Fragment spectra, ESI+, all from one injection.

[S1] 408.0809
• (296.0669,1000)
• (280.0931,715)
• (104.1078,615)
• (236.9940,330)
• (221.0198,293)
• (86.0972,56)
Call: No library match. Formula: undetermined. Small ions: 104.1078 C5H14NO+, 86.0972 C5H12N+. Commonly read as 104.1078 (choline), though other structures fit. Retention time: 65 s. Energy setting: 25.

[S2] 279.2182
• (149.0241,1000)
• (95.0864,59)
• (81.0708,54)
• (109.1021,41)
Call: Tentative composition C14H31O5+. The call may need more than this one scan. The spectrum may be mixed. Retention time: 70 s. Energy setting: 25.

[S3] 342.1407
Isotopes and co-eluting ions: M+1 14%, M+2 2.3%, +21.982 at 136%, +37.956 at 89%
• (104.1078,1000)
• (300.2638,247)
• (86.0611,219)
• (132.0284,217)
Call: Likely formula C12H23NO10 ([M+H]+, ion C12H24NO10+). This ion alone may not settle the call. Estimated probability 0.81. Retention time: 120 s. Energy setting: 25.

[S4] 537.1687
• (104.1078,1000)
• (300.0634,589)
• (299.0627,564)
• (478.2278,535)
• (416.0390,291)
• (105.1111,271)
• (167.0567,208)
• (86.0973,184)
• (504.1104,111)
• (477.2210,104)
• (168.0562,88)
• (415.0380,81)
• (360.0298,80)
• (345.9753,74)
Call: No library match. Formula: undetermined. Small ions: 104.1078 C5H14NO+, 86.0973 C5H12N+. Commonly read as 104.1078 (choline), 86.0973 (leucine or isoleucine immonium), though other structures fit. The spectrum may be mixed. Retention time: 128 s. Energy setting: 25.

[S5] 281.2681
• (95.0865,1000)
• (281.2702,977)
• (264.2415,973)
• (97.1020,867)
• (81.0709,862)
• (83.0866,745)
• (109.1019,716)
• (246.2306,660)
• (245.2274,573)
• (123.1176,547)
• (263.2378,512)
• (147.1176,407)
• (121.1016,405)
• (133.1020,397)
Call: The ion is C18H34NO+. The selected precursor is its M+1 isotope peak. Estimated probability 0.98. The spectrum may be mixed. Retention time: 146 s. Energy setting: 25.

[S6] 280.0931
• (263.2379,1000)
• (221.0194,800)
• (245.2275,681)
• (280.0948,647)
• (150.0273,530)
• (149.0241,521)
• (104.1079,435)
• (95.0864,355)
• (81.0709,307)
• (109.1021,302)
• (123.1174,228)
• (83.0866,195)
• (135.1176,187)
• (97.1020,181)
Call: The ion is C8H20NNaO6P+. A better scan would help confirm this. The spectrum may be mixed. Retention time: 147 s. Energy setting: 25.

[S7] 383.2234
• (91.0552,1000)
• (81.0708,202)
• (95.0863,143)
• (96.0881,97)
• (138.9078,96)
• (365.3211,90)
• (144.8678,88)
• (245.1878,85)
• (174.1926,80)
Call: Fragments: 95.0863 C7H11+, 91.0552 C7H7+, 81.0708 C6H9+. Tentative composition C24H31O4+. Estimated probability 0.50. The spectrum may be mixed. Retention time: 166 s. Energy setting: 25.
Candidates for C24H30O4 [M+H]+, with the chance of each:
dibenzyl decanedioate, O=C(CCCCCCCCC(=O)OCc1ccccc1)OCc1ccccc1, p=0.16
something else, p=0.84

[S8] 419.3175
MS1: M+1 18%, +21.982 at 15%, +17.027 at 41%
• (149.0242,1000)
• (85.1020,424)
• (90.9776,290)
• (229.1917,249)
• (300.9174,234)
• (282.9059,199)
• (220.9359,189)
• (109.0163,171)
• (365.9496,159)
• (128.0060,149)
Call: Main product ions: 149.0242 C8H5O3+, 85.1020 C6H13+. [M+H]+ of C26H42O4; a weak lead is Diisononyl phthalate, CC(C)CCCCCCOC(=O)c1ccccc1C(=O)OCCCCCCC(C)C or something close to it. Some main peaks are unassigned, so the spectrum may be mixed. Retention time: 169 s. Energy setting: 25.

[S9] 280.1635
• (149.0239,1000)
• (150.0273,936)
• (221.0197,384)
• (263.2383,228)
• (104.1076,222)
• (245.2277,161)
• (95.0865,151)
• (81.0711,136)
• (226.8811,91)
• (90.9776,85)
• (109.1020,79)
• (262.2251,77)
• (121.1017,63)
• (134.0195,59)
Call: The ion is C16H23O4+. The selected precursor is its M+1 isotope peak. The spectrum may be mixed. Retention time: 187 s. Energy setting: 25.

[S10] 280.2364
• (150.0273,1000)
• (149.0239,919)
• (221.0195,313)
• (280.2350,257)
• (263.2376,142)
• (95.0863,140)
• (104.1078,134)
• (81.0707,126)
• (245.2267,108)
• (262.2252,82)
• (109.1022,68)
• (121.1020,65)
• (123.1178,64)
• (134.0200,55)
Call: The ion is C18H31O2+. The selected precursor is its M+1 isotope peak. The spectrum may be mixed. Retention time: 209 s. Energy setting: 25.

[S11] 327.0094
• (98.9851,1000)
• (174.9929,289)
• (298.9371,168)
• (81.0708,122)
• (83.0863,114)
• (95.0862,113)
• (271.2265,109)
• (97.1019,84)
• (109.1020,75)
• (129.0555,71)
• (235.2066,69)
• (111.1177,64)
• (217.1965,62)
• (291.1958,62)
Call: Peaks explained: 97.1019 C7H13+, 95.0862 C7H11+, 83.0863 C6H11+, 81.0708 C6H9+. Likely formula C9H18Cl3O4P ([M+H]+, ion C9H19Cl3O4P+). Estimated probability 0.71. The spectrum may be mixed. Retention time: 212 s. Energy setting: 25.
Candidates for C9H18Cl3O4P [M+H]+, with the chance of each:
Tris(1-chloro-2-propyl)phosphate, CC(CCl)OP(=O)(OC(C)CCl)OC(C)CCl, p=0.24
Tris(2-chloropropyl) phosphate, CC(Cl)COP(=O)(OCC(C)Cl)OCC(C)Cl, p=0.09
something else, p=0.67

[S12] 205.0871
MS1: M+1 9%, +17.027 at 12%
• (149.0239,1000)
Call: Likely Monobutyl phthalate, CCCCOC(=O)c1ccccc1C(=O)O or a close isomer (C12H14O4, [M+H-H2O]+). Class: Benzene and substituted derivatives. Estimated probability 0.85. Retention time: 238 s. Energy setting: 25.
Candidates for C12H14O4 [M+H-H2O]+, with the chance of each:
Monobutyl phthalate, CCCCOC(=O)c1ccccc1C(=O)O, p=0.40
something else, p=0.60

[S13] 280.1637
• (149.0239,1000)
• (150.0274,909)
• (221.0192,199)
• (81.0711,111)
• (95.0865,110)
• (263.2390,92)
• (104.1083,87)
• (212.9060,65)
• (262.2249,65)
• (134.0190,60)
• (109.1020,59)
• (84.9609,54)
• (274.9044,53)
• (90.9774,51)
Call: [M+H]+ of C16H22O4; a weak lead is Butyl isobutyl phthalate, CCCCOC(=O)c1ccccc1C(=O)OCC(C)C or something close to it. Class: Benzene and substituted derivatives. The selected precursor is its M+1 isotope peak. Estimated probability 0.50. The spectrum may be mixed. Retention time: 249 s. Energy setting: 25.

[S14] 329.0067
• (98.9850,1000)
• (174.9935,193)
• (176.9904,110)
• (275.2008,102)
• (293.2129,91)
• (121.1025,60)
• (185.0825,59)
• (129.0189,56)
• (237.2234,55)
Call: The ion is C9H19Cl3O4P+. Class: Organic phosphoric acids and derivatives. The selected precursor is its M+2 isotope peak. Estimated probability 0.91. The spectrum may be mixed. Retention time: 253 s. Energy setting: 25.

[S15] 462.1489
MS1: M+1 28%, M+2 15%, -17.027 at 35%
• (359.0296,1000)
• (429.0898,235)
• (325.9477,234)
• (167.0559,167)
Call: Likely siloxane background ion. Estimated probability 0.95. Retention time: 255 s. Energy setting: 25.

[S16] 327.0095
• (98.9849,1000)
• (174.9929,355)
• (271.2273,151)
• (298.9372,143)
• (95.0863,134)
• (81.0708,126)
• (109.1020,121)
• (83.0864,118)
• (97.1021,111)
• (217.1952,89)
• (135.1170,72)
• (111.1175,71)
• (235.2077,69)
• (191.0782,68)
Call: Main product ions: 109.1020 C8H13+, 95.0863 C7H11+, 83.0864 C6H11+, 81.0708 C6H9+. Likely formula C9H18Cl3O4P ([M+H]+, ion C9H19Cl3O4P+). Class: Organic phosphoric acids and derivatives. Estimated probability 0.80. The spectrum may be mixed. Retention time: 265 s. Energy setting: 25.
Candidates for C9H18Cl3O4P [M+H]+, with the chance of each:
Tris(1-chloro-2-propyl)phosphate, CC(CCl)OP(=O)(OC(C)CCl)OC(C)CCl, p=0.24
Tris(2-chloropropyl) phosphate, CC(Cl)COP(=O)(OCC(C)Cl)OCC(C)Cl, p=0.08
1-chloropropan-2-yl bis(2-chloropropyl) phosphate, CC(Cl)COP(=O)(OCC(C)Cl)OC(C)CCl, p=0.03
something else, p=0.65

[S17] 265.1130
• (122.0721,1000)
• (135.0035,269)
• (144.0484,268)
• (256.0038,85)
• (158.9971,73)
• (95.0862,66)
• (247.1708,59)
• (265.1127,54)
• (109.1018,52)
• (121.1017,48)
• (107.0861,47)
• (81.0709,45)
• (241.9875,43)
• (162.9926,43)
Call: Tentative composition C12H17N4OS+. Estimated probability 0.89. The spectrum may be mixed. Retention time: 287 s. Energy setting: 25.

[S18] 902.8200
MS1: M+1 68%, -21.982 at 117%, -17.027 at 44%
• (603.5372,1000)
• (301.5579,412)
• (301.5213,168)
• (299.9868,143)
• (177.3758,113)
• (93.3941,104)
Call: Likely formula C57H104O6 ([M+NH4]+, ion C57H108NO6+). Class: Glycerolipids. A better scan would help confirm this. Estimated probability 0.93. Retention time: 292 s. Energy setting: 25.

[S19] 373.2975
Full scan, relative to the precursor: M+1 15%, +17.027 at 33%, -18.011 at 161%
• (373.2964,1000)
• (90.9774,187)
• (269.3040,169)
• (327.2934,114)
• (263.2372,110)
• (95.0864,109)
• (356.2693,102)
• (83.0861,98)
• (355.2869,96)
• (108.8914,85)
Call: The ion is C21H42NO2S+. The selected precursor is its M+1 isotope peak. Retention time: 307 s. Energy setting: 25.

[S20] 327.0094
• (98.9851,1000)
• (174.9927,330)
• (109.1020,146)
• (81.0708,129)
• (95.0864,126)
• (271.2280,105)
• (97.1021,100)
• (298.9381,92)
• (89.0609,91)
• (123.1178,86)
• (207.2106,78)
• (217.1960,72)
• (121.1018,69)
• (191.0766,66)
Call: Fragment formulas: 174.9927 C3H9ClO4P+, 109.1020 C8H13+, 81.0708 C6H9+. The ion is C9H19Cl3O4P+. The spectrum may be mixed. Retention time: 324 s. Energy setting: 25.

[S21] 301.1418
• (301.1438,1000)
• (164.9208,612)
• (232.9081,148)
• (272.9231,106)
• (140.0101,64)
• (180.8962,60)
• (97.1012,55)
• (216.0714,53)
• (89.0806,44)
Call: The ion is C16H22NaO4+. This ion alone may not settle the call. The spectrum may be mixed. Retention time: 340 s. Energy setting: 25.

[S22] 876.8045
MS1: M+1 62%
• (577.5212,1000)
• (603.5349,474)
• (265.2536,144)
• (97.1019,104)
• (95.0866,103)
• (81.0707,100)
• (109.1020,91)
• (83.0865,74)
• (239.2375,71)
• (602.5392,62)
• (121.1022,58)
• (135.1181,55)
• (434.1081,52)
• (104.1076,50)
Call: Peaks explained: 602.5392 C35H72NO6+, 109.1020 C8H13+, 97.1019 C7H13+, 95.0866 C7H11+, 83.0865 C6H11+, 81.0707 C6H9+. The ion is C55H106NO6+. Retention time: 345 s. Energy setting: 25.

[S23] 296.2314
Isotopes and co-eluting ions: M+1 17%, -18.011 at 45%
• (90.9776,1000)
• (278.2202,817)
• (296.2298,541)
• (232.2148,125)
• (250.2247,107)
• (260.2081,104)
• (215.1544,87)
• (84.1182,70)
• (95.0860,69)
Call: The ion is C18H31O3+. The selected precursor is its M+1 isotope peak. Retention time: 348 s. Energy setting: 25.

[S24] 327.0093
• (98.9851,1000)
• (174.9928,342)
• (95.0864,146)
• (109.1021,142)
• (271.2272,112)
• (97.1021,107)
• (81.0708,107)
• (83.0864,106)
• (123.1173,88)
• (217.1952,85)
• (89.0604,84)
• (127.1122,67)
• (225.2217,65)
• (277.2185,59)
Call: The ion is C9H19Cl3O4P+. The spectrum may be mixed. Retention time: 362 s. Energy setting: 25.

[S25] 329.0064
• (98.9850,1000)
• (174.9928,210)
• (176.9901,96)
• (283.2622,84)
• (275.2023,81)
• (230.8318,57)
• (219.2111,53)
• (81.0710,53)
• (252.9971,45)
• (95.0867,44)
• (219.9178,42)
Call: The ion is C9H19Cl3O4P+. Class: Organic phosphoric acids and derivatives. The selected precursor is its M+2 isotope peak. Estimated probability 0.92. The spectrum may be mixed. Retention time: 366 s. Energy setting: 25.

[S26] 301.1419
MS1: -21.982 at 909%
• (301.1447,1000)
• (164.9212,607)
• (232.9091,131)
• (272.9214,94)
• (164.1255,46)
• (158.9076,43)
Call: The ion is C16H22NaO4+. Possibly formed in the source. Retention time: 370 s. Energy setting: 25.

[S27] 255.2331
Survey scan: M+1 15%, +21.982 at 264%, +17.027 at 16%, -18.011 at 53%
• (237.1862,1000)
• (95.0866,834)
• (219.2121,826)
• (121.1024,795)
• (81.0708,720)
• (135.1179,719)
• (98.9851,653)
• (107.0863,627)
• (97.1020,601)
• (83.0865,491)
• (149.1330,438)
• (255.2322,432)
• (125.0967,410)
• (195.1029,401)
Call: Peaks explained: 219.2121 C16H27+, 95.0866 C7H11+. The ion is C16H31O2+. Estimated probability 1.00. Retention time: 374 s. Energy setting: 25.

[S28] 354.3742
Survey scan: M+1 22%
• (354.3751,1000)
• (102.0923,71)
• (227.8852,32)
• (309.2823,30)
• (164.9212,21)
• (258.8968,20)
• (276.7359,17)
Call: Tentative composition C23H48NO+. Retention time: 385 s. Energy setting: 25.

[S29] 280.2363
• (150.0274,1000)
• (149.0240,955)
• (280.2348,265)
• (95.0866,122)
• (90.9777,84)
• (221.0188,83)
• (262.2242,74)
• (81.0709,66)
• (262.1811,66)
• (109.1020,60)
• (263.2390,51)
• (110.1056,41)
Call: The ion is C18H31O2+. The selected precursor is its M+1 isotope peak. The spectrum may be mixed. Retention time: 411 s. Energy setting: 25.

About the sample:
Species: Mus musculus
Mass spectrometer: Thermo Q Exactive Plus Orbitrap
Sample: material: liver; time: 16 weeks; genotype: wild type; method: positive mode, reversed phase C18; treatment: normal diet; chromatography: Reversed phase; ACQUITY UPLC CSH C18 (100 x 2.1mm,1.7um)
Project: Lipidomics study on the effect of LBP protein on hepatic lipid composition in mice
